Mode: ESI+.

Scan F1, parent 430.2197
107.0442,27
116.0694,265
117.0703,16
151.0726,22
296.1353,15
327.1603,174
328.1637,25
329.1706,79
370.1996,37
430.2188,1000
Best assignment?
Neutral losses: C2H4O2 to 370.1996. Low-mass fragments fit 116.0694 C5H10NO2+. Elutes at 314 s.

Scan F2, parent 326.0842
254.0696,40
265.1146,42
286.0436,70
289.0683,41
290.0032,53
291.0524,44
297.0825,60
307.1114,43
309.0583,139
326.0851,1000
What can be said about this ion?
Neutral losses: NH3 to 309.0583. Elutes at 392 s.

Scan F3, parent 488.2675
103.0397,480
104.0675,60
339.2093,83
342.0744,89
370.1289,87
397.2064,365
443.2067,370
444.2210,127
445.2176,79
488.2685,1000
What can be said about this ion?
Neutral losses: C2H7N to 443.2067, C3H9NO2 to 397.2064. Elutes at 274 s.

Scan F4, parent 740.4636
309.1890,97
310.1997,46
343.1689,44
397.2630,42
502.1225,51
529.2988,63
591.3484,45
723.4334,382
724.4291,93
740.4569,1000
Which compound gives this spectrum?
Neutral losses: NH3 to 723.4334. Candidate ion formulas, none certain: C38H66N3O11+ 0.20; C43H67NO7P+ 0.10. Elutes at 389 s.

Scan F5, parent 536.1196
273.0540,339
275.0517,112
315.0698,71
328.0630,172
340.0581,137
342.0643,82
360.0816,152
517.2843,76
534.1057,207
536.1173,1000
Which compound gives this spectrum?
Candidate ion formulas, none certain: C27H22NO11+ 0.09. Elutes at 338 s.

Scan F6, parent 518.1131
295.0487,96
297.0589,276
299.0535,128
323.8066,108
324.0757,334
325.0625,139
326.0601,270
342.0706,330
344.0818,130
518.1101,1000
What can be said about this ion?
Ion C24H22ClFN3O7+, likely [M+H]+ of C24H21ClFN3O7; structure open. A better scan would help confirm this. Confidence 0.70. Elutes at 416 s.
Fragment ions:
- m/z 518.1101 C24H22ClFN3O7+ (precursor)
- m/z 297.0589 C17H11ClFN2+
Candidates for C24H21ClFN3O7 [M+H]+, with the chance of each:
- 1-hydroxymidazolam beta-glucuronide, O=C(O)C1OC(OCc2ncc3n2-c2ccc(Cl)cc2C(c2ccccc2F)=NC3)C(O)C(O)C1O (0.24)
- 4-hydroxymidazolam beta-glucuronide, Cc1ncc2n1-c1ccc(Cl)cc1C(c1ccccc1F)=NC2OC1OC(C(=O)O)C(O)C(O)C1O (0.09)
- O=C(O)C1OC(OCc2cnc3n2-c2ccc(Cl)cc2C(c2ccccc2F)=NC3)C(O)C(O)C1O (0.07)
- none of these (0.60)

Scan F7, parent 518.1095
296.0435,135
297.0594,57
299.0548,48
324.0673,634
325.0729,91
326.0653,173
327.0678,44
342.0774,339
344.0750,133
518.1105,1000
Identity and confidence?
Tentatively 1-hydroxymidazolam beta-glucuronide, O=C(O)C1OC(OCc2ncc3n2-c2ccc(Cl)cc2C(c2ccccc2F)=NC3)C(O)C(O)C1O or a related isomer (C24H21ClFN3O7, [M+H]+). Confidence 0.62. Elutes at 378 s.
Fragment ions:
- m/z 518.1105 C24H22ClFN3O7+ (precursor)
- m/z 297.0594 C17H11ClFN2+
Candidates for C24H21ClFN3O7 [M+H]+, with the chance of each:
- 1-hydroxymidazolam beta-glucuronide, O=C(O)C1OC(OCc2ncc3n2-c2ccc(Cl)cc2C(c2ccccc2F)=NC3)C(O)C(O)C1O (0.62)
- 4-hydroxymidazolam beta-glucuronide, Cc1ncc2n1-c1ccc(Cl)cc1C(c1ccccc1F)=NC2OC1OC(C(=O)O)C(O)C(O)C1O (0.05)
- none of these (0.33)

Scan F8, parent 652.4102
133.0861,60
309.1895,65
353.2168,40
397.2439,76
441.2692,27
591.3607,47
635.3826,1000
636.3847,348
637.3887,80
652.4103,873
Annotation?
[M+NH4]+ of C28H58O15, probably HO-PEG14-OH, OCCOCCOCCOCCOCCOCCOCCOCCOCCOCCOCCOCCOCCOCCO. Confidence 0.78. Elutes at 358 s.
Fragment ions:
- m/z 652.4103 C28H62NO15+ (precursor)
- m/z 635.3826 C28H59O15+
- m/z 591.3607 C26H55O14+ from *OCCOCCOCCOCCOCCOCCOCCOCCOCCOCCOCCOCCOCCO
- m/z 309.1895 C14H29O7+ from *CCOCCOCCOCCOCCOCCOCCO
- m/z 133.0861 C6H13O3+ from *CCOCCOCCO
Candidates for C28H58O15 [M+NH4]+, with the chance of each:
- HO-PEG14-OH, OCCOCCOCCOCCOCCOCCOCCOCCOCCOCCOCCOCCOCCOCCO (0.78)
- none of these (0.22)

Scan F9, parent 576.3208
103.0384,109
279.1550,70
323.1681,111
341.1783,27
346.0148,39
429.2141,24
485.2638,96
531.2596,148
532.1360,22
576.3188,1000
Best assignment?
Neutral losses: C2H7N to 531.2596. Low-mass fragments fit 103.0384 C4H7O3+. Elutes at 321 s.

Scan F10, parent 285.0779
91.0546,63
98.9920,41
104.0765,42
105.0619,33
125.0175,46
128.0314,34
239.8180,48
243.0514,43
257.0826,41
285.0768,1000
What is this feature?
Neutral losses: CO to 257.0826. Low-mass fragments fit 91.0546 C7H7+. Elutes at 400 s.

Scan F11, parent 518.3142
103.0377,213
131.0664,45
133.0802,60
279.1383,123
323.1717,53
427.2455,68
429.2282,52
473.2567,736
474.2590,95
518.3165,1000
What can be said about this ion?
Neutral losses: C2H7N to 473.2567. Low-mass fragments fit 103.0377 C4H7O3+. Elutes at 292 s.

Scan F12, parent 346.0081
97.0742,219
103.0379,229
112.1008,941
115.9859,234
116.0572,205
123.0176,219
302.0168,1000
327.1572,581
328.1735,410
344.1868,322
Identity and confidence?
Neutral losses: CO2 to 302.0168. Low-mass fragments fit 103.0379 C4H7O3+. Elutes at 362 s.

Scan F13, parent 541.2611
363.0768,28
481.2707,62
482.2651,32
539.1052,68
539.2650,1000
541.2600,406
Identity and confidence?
Tentative composition C22H46KO12+. This ion alone may not settle the call. Some main peaks are unassigned, so the spectrum may be mixed. Elutes at 310 s.

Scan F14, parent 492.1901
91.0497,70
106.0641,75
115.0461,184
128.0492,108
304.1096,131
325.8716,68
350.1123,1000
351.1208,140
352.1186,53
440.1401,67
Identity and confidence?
[M+H]+ of C22H29N5O6S; best candidate, uncertain: CCN1CCN(C(=O)NC(C(=O)NCC2NC(C(=O)O)C(C)(C)S2)c2ccccc2)C(=O)C1=O. Confidence 0.69. Elutes at 415 s.
Fragment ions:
- m/z 440.1401 C21H22N5O4S+
- m/z 304.1096 C15H18N3O2S+
- m/z 128.0492 C9H6N+
- m/z 106.0641 C7H8N+
- m/z 91.0497 C2H7N2O2+
Candidates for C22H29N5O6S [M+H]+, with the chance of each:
- CCN1CCN(C(=O)NC(C(=O)NCC2NC(C(=O)O)C(C)(C)S2)c2ccccc2)C(=O)C1=O (0.69)
- none of these (0.31)

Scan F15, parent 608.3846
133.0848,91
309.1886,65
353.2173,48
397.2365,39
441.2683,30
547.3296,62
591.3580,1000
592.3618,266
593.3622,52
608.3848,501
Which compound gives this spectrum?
[M+NH4]+ of C26H54O14, probably HO-PEG13-OH, OCCOCCOCCOCCOCCOCCOCCOCCOCCOCCOCCOCCOCCO. Confidence 0.75. Elutes at 343 s.
Fragment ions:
- m/z 608.3848 C26H58NO14+ (precursor)
- m/z 591.3580 C26H55O14+
- m/z 547.3296 C24H51O13+ from *OCCOCCOCCOCCOCCOCCOCCOCCOCCOCCOCCOCCO
- m/z 309.1886 C14H29O7+ from *CCOCCOCCOCCOCCOCCOCCO
- m/z 133.0848 C6H13O3+ from *CCOCCOCCO
Candidates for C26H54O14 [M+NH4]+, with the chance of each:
- HO-PEG13-OH, OCCOCCOCCOCCOCCOCCOCCOCCOCCOCCOCCOCCOCCO (0.75)
- none of these (0.25)

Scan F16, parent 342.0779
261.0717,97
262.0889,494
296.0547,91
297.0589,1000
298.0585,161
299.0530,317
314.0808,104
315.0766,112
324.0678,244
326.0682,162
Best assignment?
Neutral losses: H2O to 324.0678, CO to 314.0808, CH3NO to 297.0589. Elutes at 385 s.

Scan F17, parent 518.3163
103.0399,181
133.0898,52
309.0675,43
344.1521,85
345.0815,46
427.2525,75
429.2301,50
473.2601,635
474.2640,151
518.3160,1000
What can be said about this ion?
Neutral losses: C2H7N to 473.2601, C3H9NO2 to 427.2525. Elutes at 294 s.

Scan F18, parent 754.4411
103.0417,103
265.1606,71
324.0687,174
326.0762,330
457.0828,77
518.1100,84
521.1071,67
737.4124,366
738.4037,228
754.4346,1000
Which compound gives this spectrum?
Neutral losses: NH3 to 737.4124. Candidate ion formulas, none certain: C45H60N3O7+ 0.22. Elutes at 392 s.

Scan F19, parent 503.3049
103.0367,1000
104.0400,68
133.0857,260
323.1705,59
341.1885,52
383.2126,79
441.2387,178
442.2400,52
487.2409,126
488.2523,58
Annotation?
The ion is C22H47O12+. A better scan would help confirm this. Some main peaks are unassigned, so the spectrum may be mixed. Elutes at 313 s.

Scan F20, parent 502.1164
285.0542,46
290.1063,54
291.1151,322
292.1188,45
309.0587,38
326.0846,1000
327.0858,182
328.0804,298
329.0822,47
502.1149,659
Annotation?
[M+H]+ of C24H21ClFN3O6; best candidate, uncertain: Cc1n2c(c[n+]1C1OC(C(=O)[O-])C(O)C(O)C1O)CN=C(c1ccccc1F)c1cc(Cl)ccc1-2. Confidence 0.68. Elutes at 388 s.
Fragment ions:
- m/z 502.1149 C24H22ClFN3O6+ (precursor)
- m/z 326.0846 C18H14ClFN3+
Candidates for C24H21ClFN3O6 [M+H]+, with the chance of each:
- Cc1n2c(c[n+]1C1OC(C(=O)[O-])C(O)C(O)C1O)CN=C(c1ccccc1F)c1cc(Cl)ccc1-2 (0.68)
- none of these (0.32)

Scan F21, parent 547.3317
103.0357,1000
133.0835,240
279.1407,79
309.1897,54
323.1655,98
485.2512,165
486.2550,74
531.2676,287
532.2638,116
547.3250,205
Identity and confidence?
The ion is C24H51O13+. A better scan would help confirm this. Some main peaks are unassigned, so the spectrum may be mixed. Elutes at 330 s.

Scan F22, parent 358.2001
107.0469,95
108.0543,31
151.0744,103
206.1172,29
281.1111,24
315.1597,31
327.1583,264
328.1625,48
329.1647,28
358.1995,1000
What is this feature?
Tentative composition C21H28NO4+. Confidence 0.87. Elutes at 333 s.
Fragment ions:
- m/z 358.1995 C21H28NO4+ (precursor)
- m/z 327.1583 C20H23O4+
- m/z 315.1597 C19H23O4+
- m/z 206.1172 C12H16NO2+
- m/z 151.0744 C9H11O2+

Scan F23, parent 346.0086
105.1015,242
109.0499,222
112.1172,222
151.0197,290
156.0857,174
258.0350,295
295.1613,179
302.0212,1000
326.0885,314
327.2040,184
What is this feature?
Neutral losses: CO2 to 302.0212. Low-mass fragments fit 105.1015 C4H13N2O+. Elutes at 415 s.

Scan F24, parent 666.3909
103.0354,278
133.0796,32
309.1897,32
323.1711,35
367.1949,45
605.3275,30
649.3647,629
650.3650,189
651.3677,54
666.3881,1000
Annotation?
Tentative composition C28H60NO16+. Confidence 0.53. Elutes at 364 s.
Fragment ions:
- m/z 666.3881 C28H60NO16+ (precursor)
- m/z 649.3647 C28H57O16+
- m/z 323.1711 C14H27O8+
- m/z 309.1897 C14H29O7+

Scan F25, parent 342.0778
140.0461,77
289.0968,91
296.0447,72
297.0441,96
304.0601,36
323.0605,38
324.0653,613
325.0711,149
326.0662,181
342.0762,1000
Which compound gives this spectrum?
Tentative composition C18H14ClFN3O+. Elutes at 421 s.

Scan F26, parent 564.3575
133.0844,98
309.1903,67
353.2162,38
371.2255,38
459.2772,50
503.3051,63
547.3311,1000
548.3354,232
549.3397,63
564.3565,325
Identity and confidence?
[M+NH4]+ of C24H50O13, probably dodecaethylene glycol, OCCOCCOCCOCCOCCOCCOCCOCCOCCOCCOCCOCCO. Confidence 0.80. Elutes at 326 s.
Fragment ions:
- m/z 564.3565 C24H54NO13+ (precursor)
- m/z 547.3311 C24H51O13+
- m/z 503.3051 C22H47O12+ from *OCCOCCOCCOCCOCCOCCOCCOCCOCCOCCOCCO
- m/z 459.2772 C20H43O11+ from *OCCOCCOCCOCCOCCOCCOCCOCCOCCOCCO
- m/z 309.1903 C14H29O7+ from *CCOCCOCCOCCOCCOCCOCCO
- m/z 133.0844 C6H13O3+ from *CCOCCOCCO
Candidates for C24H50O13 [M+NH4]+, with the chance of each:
- dodecaethylene glycol, OCCOCCOCCOCCOCCOCCOCCOCCOCCOCCOCCOCCO (0.80)
- none of these (0.20)

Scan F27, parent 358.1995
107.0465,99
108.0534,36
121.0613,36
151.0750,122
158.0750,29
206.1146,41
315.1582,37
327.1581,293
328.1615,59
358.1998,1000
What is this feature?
Tentative composition C21H28NO4+. Confidence 0.87. Elutes at 334 s.
Fragment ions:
- m/z 358.1998 C21H28NO4+ (precursor)
- m/z 327.1581 C20H23O4+
- m/z 315.1582 C19H23O4+
- m/z 151.0750 C9H11O2+

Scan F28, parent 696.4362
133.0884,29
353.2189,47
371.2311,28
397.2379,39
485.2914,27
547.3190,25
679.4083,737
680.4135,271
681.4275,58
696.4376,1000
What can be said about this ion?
[M+NH4]+ of C30H62O16; best candidate, uncertain: HO-PEG15-OH, OCCOCCOCCOCCOCCOCCOCCOCCOCCOCCOCCOCCOCCOCCOCCO. Confidence 0.55. Elutes at 370 s.
Fragment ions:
- m/z 696.4376 C30H66NO16+ (precursor)
- m/z 679.4083 C30H63O16+
Candidates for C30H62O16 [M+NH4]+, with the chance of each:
- HO-PEG15-OH, OCCOCCOCCOCCOCCOCCOCCOCCOCCOCCOCCOCCOCCOCCOCCO (0.55)
- none of these (0.45)

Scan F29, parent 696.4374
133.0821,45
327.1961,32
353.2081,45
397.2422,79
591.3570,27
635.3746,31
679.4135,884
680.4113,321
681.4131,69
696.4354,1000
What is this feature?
[M+NH4]+ of C30H62O16; best candidate, uncertain: HO-PEG15-OH, OCCOCCOCCOCCOCCOCCOCCOCCOCCOCCOCCOCCOCCOCCOCCO. Confidence 0.56. Elutes at 373 s.
Fragment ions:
- m/z 696.4354 C30H66NO16+ (precursor)
- m/z 679.4135 C30H63O16+
- m/z 353.2081 C23H29O3+
Candidates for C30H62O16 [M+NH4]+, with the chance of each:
- HO-PEG15-OH, OCCOCCOCCOCCOCCOCCOCCOCCOCCOCCOCCOCCOCCOCCOCCO (0.56)
- none of these (0.44)

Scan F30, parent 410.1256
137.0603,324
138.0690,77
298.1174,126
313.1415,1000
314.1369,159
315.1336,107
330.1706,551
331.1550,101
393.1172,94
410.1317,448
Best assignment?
Neutral losses: SO3 to 330.1706. Elutes at 295 s.

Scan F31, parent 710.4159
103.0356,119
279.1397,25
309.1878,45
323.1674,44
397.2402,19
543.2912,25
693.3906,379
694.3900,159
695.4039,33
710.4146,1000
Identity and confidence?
Neutral losses: NH3 to 693.3906. Candidate ion formulas, none certain: C36H60N3O11+ 0.19; C43H56N3O6+ 0.13. Elutes at 379 s.

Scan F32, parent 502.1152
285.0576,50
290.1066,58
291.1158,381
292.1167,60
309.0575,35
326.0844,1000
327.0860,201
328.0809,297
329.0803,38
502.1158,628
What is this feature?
[M+H]+ of C24H21ClFN3O6; best candidate, uncertain: Cc1n2c(c[n+]1C1OC(C(=O)[O-])C(O)C(O)C1O)CN=C(c1ccccc1F)c1cc(Cl)ccc1-2. Confidence 0.68. Elutes at 391 s.
Fragment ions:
- m/z 502.1158 C24H22ClFN3O6+ (precursor)
- m/z 326.0844 C18H14ClFN3+
Candidates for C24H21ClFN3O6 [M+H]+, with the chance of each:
- Cc1n2c(c[n+]1C1OC(C(=O)[O-])C(O)C(O)C1O)CN=C(c1ccccc1F)c1cc(Cl)ccc1-2 (0.68)
- none of these (0.32)

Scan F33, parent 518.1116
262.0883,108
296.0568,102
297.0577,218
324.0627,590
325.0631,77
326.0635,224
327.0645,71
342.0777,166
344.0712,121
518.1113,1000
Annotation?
Ion C24H22ClFN3O7+, likely [M+H]+ of C24H21ClFN3O7; structure open. Confidence 0.82. Elutes at 410 s.
Fragment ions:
- m/z 518.1113 C24H22ClFN3O7+ (precursor)
- m/z 262.0883 C14H13FNO3+
Candidates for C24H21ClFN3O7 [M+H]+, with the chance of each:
- 1-hydroxymidazolam beta-glucuronide, O=C(O)C1OC(OCc2ncc3n2-c2ccc(Cl)cc2C(c2ccccc2F)=NC3)C(O)C(O)C1O (0.38)
- O=C(O)C1OC(OCc2cnc3n2-c2ccc(Cl)cc2C(c2ccccc2F)=NC3)C(O)C(O)C1O (0.17)
- 4-hydroxymidazolam beta-glucuronide, Cc1ncc2n1-c1ccc(Cl)cc1C(c1ccccc1F)=NC2OC1OC(C(=O)O)C(O)C(O)C1O (0.16)
- none of these (0.29)

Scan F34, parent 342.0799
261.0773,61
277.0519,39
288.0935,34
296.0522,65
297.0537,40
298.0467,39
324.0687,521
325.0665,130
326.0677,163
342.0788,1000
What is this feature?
Tentatively alpha-Hydroxymidazolam, OCc1ncc2n1-c1ccc(Cl)cc1C(c1ccccc1F)=NC2 or a related isomer (C18H13ClFN3O, [M+H]+). Confidence 0.69. Elutes at 424 s.
Fragment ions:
- m/z 342.0788 C18H14ClFN3O+ (precursor)
- m/z 324.0687 C18H12ClFN3+
- m/z 288.0935 C18H11FN3+
Candidates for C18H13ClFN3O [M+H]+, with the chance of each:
- alpha-Hydroxymidazolam, OCc1ncc2n1-c1ccc(Cl)cc1C(c1ccccc1F)=NC2 (0.40)
- OCc1cn2c(n1)CN=C(c1ccccc1F)c1cc(Cl)ccc1-2 (0.05)
- 4-hydroxymidazolam, Cc1ncc2n1-c1ccc(Cl)cc1C(c1ccccc1F)=NC2O (0.05)
- none of these (0.50)

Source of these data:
Source: Homo sapiens
Acquired on: micrOTOF-Q II
Study design: Hospitalized patients with moderate or severe COVID-19 were enrolled in a randomized trial of chloroquine plus placebo versus chloroquine plus colchicine. Blood samples were profiled by LC-MS metabolomics to describe the clinical profile and systemic inflammation.
Preparation in this study: Venous blood extracted with acetonitrile-methanol (1:1); reverse phase C18 LC, electrospray positive mode on a micrOTOF-Q II.
Run details: material: blood; method: reverse phase C18, ESI positive, micrOTOF-Q II; clinical group: COVID-19 (SARS-CoV-2), hospitalized; extract: acetonitrile-methanol (1:1)
Dataset: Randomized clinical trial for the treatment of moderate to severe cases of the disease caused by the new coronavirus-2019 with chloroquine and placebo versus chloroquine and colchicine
